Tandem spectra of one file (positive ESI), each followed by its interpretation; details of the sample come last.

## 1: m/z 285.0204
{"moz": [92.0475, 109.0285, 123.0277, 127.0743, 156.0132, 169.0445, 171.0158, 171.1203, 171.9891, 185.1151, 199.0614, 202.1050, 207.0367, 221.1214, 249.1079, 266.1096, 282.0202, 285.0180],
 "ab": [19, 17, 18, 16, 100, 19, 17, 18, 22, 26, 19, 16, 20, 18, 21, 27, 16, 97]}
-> [M+H]+ of C10H9ClN4O2S; best candidate, uncertain: Sulfachloropyridazine, Nc1ccc(S(=O)(=O)Nc2ccc(Cl)nn2)cc1. Eluted at 166 s.

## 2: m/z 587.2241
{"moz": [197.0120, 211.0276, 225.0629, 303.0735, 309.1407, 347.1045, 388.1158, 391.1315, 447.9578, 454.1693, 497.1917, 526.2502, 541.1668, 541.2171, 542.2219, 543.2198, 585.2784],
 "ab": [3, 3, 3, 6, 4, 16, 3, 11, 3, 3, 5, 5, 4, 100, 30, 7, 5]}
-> Losses from the precursor: CH2O2 to 541.2171. Ranked ion formulas (unconfirmed): C29H35N2O11+ 0.25. Eluted at 144 s.

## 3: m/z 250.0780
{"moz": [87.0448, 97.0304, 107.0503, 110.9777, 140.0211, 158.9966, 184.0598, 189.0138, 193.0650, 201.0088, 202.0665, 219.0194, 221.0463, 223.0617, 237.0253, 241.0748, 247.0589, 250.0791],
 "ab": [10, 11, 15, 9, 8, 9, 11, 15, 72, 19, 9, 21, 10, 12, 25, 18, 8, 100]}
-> Small ions: 97.0304 C5H5O2+, 87.0448 C4H7O2+. Eluted at 154 s.

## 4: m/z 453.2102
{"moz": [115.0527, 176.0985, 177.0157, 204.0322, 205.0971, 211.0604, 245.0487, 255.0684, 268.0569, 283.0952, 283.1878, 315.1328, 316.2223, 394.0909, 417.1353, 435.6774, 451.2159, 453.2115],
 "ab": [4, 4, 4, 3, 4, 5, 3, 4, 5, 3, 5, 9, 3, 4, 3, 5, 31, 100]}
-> The ion is C18H38KO10+. Another ion of the same compound would help confirm this. Eluted at 156 s.

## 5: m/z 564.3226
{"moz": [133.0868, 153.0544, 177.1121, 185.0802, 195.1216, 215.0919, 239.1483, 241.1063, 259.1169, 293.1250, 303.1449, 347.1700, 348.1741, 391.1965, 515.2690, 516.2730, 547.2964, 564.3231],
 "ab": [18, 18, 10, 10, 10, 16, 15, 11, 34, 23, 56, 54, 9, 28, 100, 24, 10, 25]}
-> Unknown. Eluted at 149 s.

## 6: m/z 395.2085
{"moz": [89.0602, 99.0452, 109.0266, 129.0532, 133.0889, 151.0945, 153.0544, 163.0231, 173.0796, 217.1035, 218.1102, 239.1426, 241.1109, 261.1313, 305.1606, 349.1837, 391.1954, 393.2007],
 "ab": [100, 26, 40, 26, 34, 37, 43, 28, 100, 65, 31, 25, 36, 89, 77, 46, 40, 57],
 "ann": ["C4H9O2+", "C5H7O2+", "", "", "", "", "C8H9O3+", "", "", "", "", "C17H19O+", "", "", "", "", "", ""]}
-> Best ion formula, uncertain: C19H32NaO7+. Another ion of the same compound would help confirm this. Estimated probability 0.50. Eluted at 180 s.

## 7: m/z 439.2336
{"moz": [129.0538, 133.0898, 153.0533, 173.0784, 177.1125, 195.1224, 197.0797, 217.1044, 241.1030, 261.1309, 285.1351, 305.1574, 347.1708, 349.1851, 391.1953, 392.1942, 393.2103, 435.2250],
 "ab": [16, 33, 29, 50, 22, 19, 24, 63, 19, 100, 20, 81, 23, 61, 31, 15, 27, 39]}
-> No annotation. Eluted at 181 s.

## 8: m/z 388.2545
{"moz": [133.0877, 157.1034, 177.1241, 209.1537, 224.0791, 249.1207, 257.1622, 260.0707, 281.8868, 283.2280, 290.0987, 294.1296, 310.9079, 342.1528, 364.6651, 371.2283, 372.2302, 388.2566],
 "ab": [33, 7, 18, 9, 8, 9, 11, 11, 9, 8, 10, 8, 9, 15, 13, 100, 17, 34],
 "ann": ["C6H13O3+ (*CCOCCOCCO)", "", "", "C13H21O2+", "", "", "", "", "", "", "", "", "", "", "", "C16H35O9+ loss of NH3", "", "C16H38NO9+ (precursor)"]}
-> Likely Octaethylene glycol, OCCOCCOCCOCCOCCOCCOCCOCCO (C16H34O9, [M+NH4]+). Class: Organooxygen compounds. A better scan would help confirm this. Estimated probability 0.84. Eluted at 150 s.
Structure candidates for C16H34O9 [M+NH4]+, most likely first: Octaethylene glycol, OCCOCCOCCOCCOCCOCCOCCOCCO (84%); something else (16%)

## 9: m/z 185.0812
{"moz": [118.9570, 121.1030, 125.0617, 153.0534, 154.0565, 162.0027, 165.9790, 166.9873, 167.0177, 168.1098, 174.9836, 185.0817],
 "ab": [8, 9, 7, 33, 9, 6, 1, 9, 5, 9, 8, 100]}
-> The ion is C9H13O4+. A better scan would help confirm this. Eluted at 160 s.

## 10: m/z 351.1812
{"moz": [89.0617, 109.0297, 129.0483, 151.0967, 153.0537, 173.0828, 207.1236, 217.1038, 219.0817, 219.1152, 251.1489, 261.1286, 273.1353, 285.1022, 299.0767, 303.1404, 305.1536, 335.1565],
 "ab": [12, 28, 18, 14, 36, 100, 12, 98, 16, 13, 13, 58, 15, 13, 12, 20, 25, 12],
 "ann": ["C4H9O2+", "C6H5O2+", "", "C6H15O4+", "C8H9O3+", "C8H13O4+", "C9H19O5+", "C17H13+", "C16H11O+", "C17H15+", "C11H23O6+", "C19H17O+ loss of H10O5", "C13H21O6+ loss of C6H6", "", "", "", "", ""]}
-> Best ion formula, uncertain: C19H27O6+. This spectrum alone may not be enough to confirm it. Estimated probability 0.50. Eluted at 171 s.

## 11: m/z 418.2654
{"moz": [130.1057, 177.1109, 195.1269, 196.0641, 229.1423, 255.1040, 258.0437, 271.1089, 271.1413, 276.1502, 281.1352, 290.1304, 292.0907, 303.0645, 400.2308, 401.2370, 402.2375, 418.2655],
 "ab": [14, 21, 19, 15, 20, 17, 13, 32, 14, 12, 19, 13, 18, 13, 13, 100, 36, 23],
 "ann": ["", "C8H17O4+", "", "", "C12H21O4+", "", "", "", "C10H23O8+", "", "", "", "", "", "", "C17H37O10+ loss of NH3", "", "C17H40NO10+ (precursor)"]}
-> Best ion formula, uncertain: C17H40NO10+. Class: Glycerolipids. A better scan would help confirm this. Estimated probability 0.90. Eluted at 142 s.

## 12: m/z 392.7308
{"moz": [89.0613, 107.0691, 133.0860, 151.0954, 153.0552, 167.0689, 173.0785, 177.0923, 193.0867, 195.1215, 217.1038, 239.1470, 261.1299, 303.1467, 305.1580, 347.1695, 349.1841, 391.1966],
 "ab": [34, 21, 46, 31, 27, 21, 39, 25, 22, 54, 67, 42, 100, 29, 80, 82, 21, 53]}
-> Small ions: 107.0691 C4H11O3+, 89.0613 C4H9O2+. Possible markers: 89.0613 (polyethylene glycol unit). Eluted at 177 s.

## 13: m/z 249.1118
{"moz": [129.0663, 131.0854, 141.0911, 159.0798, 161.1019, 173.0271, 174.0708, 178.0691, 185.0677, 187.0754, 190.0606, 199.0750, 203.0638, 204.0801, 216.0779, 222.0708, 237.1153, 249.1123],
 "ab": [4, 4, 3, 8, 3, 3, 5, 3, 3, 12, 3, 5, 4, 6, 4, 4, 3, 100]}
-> The ion is C14H17O4+. Eluted at 173 s.

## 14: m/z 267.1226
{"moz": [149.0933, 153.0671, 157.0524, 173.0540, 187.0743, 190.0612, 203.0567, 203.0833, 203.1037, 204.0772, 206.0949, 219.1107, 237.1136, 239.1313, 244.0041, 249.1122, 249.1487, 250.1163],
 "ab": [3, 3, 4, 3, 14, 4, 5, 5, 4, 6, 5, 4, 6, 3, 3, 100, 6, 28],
 "ann": ["", "", "", "", "C12H11O2+ loss of C2H8O3", "", "", "", "", "", "", "", "C13H17O4+ loss of CH2O", "", "", "C14H17O4+ loss of H2O", "", ""]}
-> Best ion formula, uncertain: C14H19O5+. A better scan would help confirm this. Estimated probability 0.85. Eluted at 164 s.

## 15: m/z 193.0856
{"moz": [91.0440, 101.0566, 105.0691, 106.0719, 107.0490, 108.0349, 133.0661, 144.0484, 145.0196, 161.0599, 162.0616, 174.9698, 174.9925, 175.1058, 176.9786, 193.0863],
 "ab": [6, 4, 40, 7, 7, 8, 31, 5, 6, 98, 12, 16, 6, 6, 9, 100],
 "ann": ["", "", "C8H9+ loss of C3H4O3", "", "C7H7O+ loss of C4H6O2", "", "C9H9O+ loss of C2H4O2", "", "", "C10H9O2+ loss of CH4O", "", "", "", "", "", "C11H13O3+ (precursor)"]}
-> Ion C11H13O3+, likely [M+H]+ of C11H12O3; structure open. A better scan would help confirm this. Estimated probability 0.85. Eluted at 159 s.
Structure candidates, most likely first: Sinapyl alcohol, COc1cc(C=CCO)cc(OC)c1O as [M+H-H2O]+ (12%); methyl 4-methoxycinnamate, COC(=O)C=Cc1ccc(OC)cc1 as [M+H]+ (5%); something else (83%)

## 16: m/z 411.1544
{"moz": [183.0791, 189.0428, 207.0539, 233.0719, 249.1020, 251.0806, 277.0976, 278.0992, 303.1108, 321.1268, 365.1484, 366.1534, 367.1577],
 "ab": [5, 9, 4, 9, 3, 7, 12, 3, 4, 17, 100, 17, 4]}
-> Losses from the precursor: CH2O2 to 365.1484. Ranked ion formulas (unconfirmed): C22H23N2O6+ 0.64. If right, neutral C22H22N2O6, [M+H]+. If C22H23N2O6+: assigned ions: 365.1484 C21H21N2O4+, 321.1268 C19H17N2O3+, 277.0976 C17H13N2O2+, 251.0806 C15H11N2O2+, 233.0719 C15H9N2O+, 207.0539 C13H7N2O+, 183.0791 C13H11O+. Eluted at 139 s.

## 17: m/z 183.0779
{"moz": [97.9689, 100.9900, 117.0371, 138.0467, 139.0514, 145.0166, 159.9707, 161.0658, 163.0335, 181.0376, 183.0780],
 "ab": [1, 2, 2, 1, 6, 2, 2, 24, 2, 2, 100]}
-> Reads as inorganic or metal-containing ion. A better scan would help confirm this. Estimated probability 0.75. Eluted at 138 s.

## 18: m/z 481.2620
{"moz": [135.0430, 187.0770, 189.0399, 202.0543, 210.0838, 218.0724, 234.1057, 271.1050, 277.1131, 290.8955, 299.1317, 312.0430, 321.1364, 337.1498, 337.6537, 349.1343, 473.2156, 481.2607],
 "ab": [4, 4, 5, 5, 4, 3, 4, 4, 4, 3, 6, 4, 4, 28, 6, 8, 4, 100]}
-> Best ion formula, uncertain: C20H42NaO11+. Another ion of the same compound would help confirm this. Eluted at 164 s.

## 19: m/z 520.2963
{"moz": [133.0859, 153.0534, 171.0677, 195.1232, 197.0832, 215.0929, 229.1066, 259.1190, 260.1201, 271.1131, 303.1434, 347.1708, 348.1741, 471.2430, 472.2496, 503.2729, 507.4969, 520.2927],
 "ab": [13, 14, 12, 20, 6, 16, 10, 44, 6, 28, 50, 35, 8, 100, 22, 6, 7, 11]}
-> No annotation. Eluted at 143 s.

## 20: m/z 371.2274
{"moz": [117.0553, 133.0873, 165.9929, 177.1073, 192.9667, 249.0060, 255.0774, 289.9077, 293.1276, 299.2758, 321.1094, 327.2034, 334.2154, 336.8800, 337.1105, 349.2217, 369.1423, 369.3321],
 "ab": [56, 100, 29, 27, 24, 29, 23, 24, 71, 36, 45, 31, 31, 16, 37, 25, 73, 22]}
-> The ion is C16H35O9+. A better scan would help confirm this. Much of the strong signal is not assigned to this ion. Eluted at 150 s.

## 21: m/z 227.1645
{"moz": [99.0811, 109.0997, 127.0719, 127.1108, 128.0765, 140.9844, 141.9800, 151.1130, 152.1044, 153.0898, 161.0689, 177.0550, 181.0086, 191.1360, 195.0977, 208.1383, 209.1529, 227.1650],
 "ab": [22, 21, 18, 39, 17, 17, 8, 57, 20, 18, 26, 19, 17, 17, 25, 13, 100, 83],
 "ann": ["C6H11O+", "C8H13+", "", "C8H15O+", "", "", "", "C10H15O+ loss of C3H8O2", "", "C9H13O2+ loss of C4H10O", "", "", "", "", "", "", "C13H21O2+ loss of H2O", "C13H23O3+ (precursor)"]}
-> Best ion formula, uncertain: C13H23O3+. Estimated probability 0.76. Eluted at 180 s.
Structure candidates for C13H22O3 [M+H]+, most likely first: 6,6-dimethyl-2,5,10-undecanetrione, CC(=O)CCCC(C)(C)C(=O)CCC(C)=O (13%); CC12CCC(O)C(C)(C)C13CCC(C2)OO3 (3%); something else (84%)

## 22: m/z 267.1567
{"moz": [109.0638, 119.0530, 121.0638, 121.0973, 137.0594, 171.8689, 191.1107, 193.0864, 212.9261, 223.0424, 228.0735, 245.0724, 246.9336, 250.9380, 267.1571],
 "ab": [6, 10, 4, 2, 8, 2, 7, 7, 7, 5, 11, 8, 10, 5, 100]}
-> Best ion formula, uncertain: C13H24NaO4+. A better scan would help confirm this. Eluted at 181 s.

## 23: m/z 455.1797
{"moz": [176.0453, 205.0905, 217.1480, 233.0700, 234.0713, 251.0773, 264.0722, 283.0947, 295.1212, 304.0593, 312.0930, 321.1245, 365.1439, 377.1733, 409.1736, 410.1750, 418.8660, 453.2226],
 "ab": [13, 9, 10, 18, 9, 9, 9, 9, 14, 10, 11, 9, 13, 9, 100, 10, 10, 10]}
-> Losses from the precursor: CH2O2 to 409.1736. Ranked ion formulas (unconfirmed): C24H27N2O7+ 0.28. Eluted at 149 s.

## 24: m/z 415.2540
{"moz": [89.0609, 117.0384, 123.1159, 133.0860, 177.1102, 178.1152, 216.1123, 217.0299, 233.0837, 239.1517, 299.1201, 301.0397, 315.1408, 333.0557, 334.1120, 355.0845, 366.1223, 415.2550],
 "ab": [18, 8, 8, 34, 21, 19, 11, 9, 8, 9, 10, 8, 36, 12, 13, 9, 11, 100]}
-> Best ion formula, uncertain: C18H39O10+. A better scan would help confirm this. Eluted at 157 s.

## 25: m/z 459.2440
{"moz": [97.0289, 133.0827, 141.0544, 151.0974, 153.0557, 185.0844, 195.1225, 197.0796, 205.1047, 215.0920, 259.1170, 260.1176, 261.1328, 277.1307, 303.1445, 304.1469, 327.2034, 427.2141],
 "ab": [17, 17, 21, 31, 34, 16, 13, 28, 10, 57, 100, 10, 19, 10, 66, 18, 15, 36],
 "ann": ["C5H5O2+", "", "C7H9O3+", "", "C8H9O3+", "", "", "", "", "", "C12H19O6+", "", "C12H21O6+", "", "C14H23O7+", "", "C15H27N4O4+", "C19H31N4O7+ loss of CH4O"]}
-> Best ion formula, uncertain: C20H35N4O8+. This spectrum alone may not be enough to confirm it. Estimated probability 0.53. Eluted at 137 s.

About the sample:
Organism or sample type: Homo sapiens
Acquired on: maXis
Study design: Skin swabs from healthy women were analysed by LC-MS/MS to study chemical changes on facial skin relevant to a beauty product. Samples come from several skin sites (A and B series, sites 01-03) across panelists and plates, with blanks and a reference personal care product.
Extract: ethanol-water 1:1
Method: C18 reverse phase, ESI positive, maXis
Clinical group: healthy
Material: facial skin swab
Title: Shiseido skin samples
Keywords: skin, beauty products
